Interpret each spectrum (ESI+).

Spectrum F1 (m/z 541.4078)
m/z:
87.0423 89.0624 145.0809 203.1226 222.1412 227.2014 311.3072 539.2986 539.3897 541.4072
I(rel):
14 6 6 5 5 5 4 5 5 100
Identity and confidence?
Tentative composition C29H58NaO7+. This ion alone may not settle the call. RT 515 s.

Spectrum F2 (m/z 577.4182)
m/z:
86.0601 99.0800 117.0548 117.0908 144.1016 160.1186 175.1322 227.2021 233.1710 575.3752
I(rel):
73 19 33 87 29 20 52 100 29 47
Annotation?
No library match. Formula: undetermined. Low-mass fragments fit 144.1016 C7H14NO2+, 117.0908 C6H13O2+, 99.0800 C6H11O+, 86.0601 C4H8NO+. RT 516 s.

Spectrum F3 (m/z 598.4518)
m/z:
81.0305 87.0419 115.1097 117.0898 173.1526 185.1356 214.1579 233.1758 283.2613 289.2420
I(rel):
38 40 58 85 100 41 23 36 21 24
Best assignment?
Tentative composition C30H64NO10+. A better scan would help confirm this. RT 517 s.

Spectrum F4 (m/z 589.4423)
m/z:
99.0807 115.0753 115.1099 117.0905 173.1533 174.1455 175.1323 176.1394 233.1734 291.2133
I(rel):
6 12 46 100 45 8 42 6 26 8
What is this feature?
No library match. Formula: undetermined. Low-mass fragments fit 173.1533 C10H21O2+, 117.0905 C6H13O2+, 115.0753 C6H11O2+. RT 517 s.

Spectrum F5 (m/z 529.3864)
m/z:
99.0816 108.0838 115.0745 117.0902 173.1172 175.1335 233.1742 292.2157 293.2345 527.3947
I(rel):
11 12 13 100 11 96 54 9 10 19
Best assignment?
Tentative composition C33H53O5+. A better scan would help confirm this. Confidence 0.76. RT 518 s.
Peak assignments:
  115.0745 C6H11O2+
  117.0902 C6H13O2+
  173.1172 C9H17O3+
  233.1742 C12H25O4+

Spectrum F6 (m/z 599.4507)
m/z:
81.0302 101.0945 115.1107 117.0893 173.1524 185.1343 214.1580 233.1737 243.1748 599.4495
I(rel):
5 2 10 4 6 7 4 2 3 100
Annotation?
Tentative composition C32H64NaO8+. This ion alone may not settle the call. Confidence 0.74. RT 518 s.
Peak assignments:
  81.0302 C3H6NaO+
  115.1107 C7H15O+
  173.1524 C10H21O2+
  233.1737 C12H25O4+
  599.4495 precursor

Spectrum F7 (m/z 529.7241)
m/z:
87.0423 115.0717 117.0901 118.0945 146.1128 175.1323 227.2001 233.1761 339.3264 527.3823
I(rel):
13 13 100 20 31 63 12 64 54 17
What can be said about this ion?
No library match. Formula: undetermined. RT 518 s.

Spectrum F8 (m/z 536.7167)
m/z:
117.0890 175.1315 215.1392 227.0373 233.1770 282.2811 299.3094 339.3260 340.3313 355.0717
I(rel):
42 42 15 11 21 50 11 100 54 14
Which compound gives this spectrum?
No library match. Formula: undetermined. RT 519 s.

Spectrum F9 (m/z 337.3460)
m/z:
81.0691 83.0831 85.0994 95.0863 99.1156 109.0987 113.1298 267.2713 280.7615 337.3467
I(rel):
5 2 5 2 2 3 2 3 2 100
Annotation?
Tentative composition C23H45O+. A better scan would help confirm this. RT 520 s.

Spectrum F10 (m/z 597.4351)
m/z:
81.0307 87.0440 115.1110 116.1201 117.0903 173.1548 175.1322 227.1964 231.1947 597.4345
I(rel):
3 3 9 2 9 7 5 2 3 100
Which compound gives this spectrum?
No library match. Formula: undetermined. Low-mass fragments fit 117.0903 C6H13O2+, 115.1110 C7H15O+, 87.0440 C4H7O2+. RT 520 s.

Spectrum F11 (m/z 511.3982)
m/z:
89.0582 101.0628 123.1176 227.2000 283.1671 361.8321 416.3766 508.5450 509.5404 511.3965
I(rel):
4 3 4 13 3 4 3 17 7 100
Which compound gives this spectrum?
Tentative composition C28H56NaO6+. A better scan would help confirm this. RT 520 s.

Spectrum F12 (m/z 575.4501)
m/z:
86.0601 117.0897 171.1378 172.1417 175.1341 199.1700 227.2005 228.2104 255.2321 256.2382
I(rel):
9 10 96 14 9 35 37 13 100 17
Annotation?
Tentative composition C32H63O8+. A better scan would help confirm this. RT 524 s.

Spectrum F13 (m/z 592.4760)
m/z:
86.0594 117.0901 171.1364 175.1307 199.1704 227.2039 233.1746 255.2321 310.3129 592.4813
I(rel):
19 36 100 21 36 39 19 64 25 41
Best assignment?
Tentative composition C32H66NO8+. A better scan would help confirm this. RT 524 s.

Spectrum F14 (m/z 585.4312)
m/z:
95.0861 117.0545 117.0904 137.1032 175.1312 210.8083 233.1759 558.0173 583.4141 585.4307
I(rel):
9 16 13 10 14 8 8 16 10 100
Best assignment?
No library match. Formula: undetermined. Low-mass fragments fit 117.0904 C6H13O2+, 117.0545 C5H9O3+. RT 524 s.

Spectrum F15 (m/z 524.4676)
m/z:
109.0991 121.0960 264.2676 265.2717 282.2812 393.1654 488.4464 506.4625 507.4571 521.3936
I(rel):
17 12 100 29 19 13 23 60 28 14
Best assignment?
A weak lead: Cer 32:2;O3, C32H61NO4, [M+H]+. RT 525 s.

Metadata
Organism: Homo sapiens
Instrument: maXis impact HD
Sample: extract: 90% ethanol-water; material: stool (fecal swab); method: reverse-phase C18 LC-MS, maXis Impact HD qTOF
Dataset: American Gut Phase 1 - Metabolomics
Repository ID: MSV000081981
